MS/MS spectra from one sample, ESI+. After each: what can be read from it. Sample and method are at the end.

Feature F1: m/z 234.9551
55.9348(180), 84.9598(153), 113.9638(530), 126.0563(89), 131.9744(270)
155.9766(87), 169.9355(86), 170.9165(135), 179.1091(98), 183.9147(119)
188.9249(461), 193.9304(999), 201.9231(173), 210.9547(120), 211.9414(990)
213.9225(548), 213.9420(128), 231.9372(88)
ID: Likely inorganic or metal-containing ion. Confidence 0.80. Elutes at 8.0 min.

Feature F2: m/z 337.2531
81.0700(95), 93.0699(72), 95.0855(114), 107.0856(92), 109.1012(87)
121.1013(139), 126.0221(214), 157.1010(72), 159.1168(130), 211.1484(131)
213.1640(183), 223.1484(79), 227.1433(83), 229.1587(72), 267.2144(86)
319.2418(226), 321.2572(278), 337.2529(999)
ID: Mass differences fit H2O to 319.2418. Small ions: 159.1168 C12H15+, 157.1010 C12H13+, 121.1013 C9H13+, 109.1012 C8H13+, 107.0856 C8H11+, 95.0855 C7H11+, 93.0699 C7H9+, 81.0700 C6H9+. Formula: undetermined. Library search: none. Elutes at 5.1 min.

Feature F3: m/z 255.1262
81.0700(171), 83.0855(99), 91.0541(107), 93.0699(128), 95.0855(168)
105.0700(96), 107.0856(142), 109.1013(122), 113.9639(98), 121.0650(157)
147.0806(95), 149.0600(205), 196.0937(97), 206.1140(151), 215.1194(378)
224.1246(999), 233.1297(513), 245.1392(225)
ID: Small ions: 109.1013 C8H13+, 107.0856 C8H11+, 105.0700 C8H9+, 95.0855 C7H11+, 93.0699 C7H9+, 91.0541 C7H7+, 83.0855 C6H11+, 81.0700 C6H9+. Formula: undetermined. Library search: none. Elutes at 4.8 min.

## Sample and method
Organism or sample type: Mus musculus
Mass spectrometer: Q-Exactive
Preparation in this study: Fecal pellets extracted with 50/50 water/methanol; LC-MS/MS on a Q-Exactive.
Genotype: LDLR knockout
Time: collection 11
Setting: On counter
Material: feces
Latitude and longitude as deposited: 32.84 N, 117.26 W
Dose: 8 weeks
Medium: high-fat diet
Cage: 3
Extract: 50/50 water/methanol
Treatment: room air control
Data set: Mouse Fecal Metabolites
Tags: Mouse, Fecal, Feces
Repository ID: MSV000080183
